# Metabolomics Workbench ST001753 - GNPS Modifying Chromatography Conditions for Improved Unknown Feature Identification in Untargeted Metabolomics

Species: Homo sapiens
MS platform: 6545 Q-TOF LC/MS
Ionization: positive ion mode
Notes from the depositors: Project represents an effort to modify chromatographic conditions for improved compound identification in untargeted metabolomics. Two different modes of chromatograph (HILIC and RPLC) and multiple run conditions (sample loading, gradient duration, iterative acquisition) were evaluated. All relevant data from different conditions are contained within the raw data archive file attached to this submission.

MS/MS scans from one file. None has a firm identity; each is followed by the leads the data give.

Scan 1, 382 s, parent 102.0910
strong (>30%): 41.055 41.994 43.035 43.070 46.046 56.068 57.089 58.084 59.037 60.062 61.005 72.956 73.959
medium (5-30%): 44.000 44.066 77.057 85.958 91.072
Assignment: Ion formula probably C5H12NO+. Some main peaks are unassigned, so the spectrum may be mixed.

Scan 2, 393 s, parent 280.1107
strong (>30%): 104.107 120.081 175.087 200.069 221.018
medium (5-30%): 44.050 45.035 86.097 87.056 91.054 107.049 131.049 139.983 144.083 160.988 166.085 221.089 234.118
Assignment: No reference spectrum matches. No formula scored well. By mass alone: 120.081 C8H10N+, 91.054 C7H7+, 87.056 C3H7N2O+, 86.097 C5H12N+, 45.035 C2H5O+, 44.050 C2H6N+. Commonly read as 120.081 (phenylalanine immonium), 91.054 (benzyl or tropylium), 86.097 (leucine or isoleucine immonium), though other structures fit.

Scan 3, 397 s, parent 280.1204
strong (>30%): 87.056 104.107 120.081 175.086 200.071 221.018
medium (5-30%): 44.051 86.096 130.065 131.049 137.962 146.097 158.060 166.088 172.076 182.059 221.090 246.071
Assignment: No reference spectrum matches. No formula scored well. By mass alone: 146.097 C10H12N+, 130.065 C9H8N+, 120.081 C8H10N+, 104.107 C5H14NO+, 87.056 C3H7N2O+, 86.096 C5H12N+. Commonly read as 120.081 (phenylalanine immonium), 104.107 (choline), 86.096 (leucine or isoleucine immonium), though other structures fit.

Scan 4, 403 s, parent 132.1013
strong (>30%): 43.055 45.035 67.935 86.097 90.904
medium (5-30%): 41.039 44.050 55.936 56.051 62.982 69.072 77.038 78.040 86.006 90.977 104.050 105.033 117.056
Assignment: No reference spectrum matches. No formula scored well. Losses from the precursor: CH2O2 to 86.097, C3H9NO2 to 41.039. By mass alone: 86.097 C5H12N+, 56.051 C3H6N+, 45.035 C2H5O+, 44.050 C2H6N+, 43.055 C3H7+, 41.039 C3H5+. Commonly read as 86.097 (leucine or isoleucine immonium), though other structures fit.

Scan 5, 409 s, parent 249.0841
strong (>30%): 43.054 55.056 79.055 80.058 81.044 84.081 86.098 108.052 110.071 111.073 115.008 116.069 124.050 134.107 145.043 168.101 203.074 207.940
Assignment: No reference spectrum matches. No formula scored well. By mass alone: 116.069 C5H10NO2+, 84.081 C5H10N+, 81.044 C4H5N2+, 43.054 C3H7+. Commonly read as 84.081 (lysine or pipecolate immonium), though other structures fit.

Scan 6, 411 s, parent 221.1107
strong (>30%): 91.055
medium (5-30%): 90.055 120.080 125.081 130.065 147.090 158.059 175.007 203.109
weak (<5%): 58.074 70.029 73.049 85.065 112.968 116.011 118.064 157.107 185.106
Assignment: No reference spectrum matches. Formula candidates: C12H17N2S+ (41% of fragment height). By mass alone: 130.065 C9H8N+, 91.055 C7H7+. Commonly read as 130.065 (indole methylene), 91.055 (benzyl or tropylium), though other structures fit.

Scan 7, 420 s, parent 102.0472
strong (>30%): 50.016 76.032 [C2H7NP+ (C2H2 lost)] 102.047 [C4H9NP+ (precursor)]
medium (5-30%): 51.022 52.030 56.051 58.064 60.988 63.024 74.015 [C2H5NP+ (C2H4 lost)] 77.038
weak (<5%): 74.952
Assignment: Ion formula probably C4H9NP+.

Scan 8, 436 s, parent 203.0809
strong (>30%): 130.065 [C9H8N+ (C2H3NO2 lost)] 157.076 [C10H9N2+ (CH2O2 lost)]
medium (5-30%): 70.958 72.935 73.010 79.055 [C6H7+] 84.960 86.961 99.029 100.968 112.966 128.962 130.024 143.069 146.056 185.070 [C11H9N2O+ (H2O lost)] 203.083 [C11H11N2O2+ (precursor)]
weak (<5%): 131.076
Assignment: Likely formula C11H10N2O2 ([M+H]+, ion C11H11N2O2+). This scan alone may not settle the call.
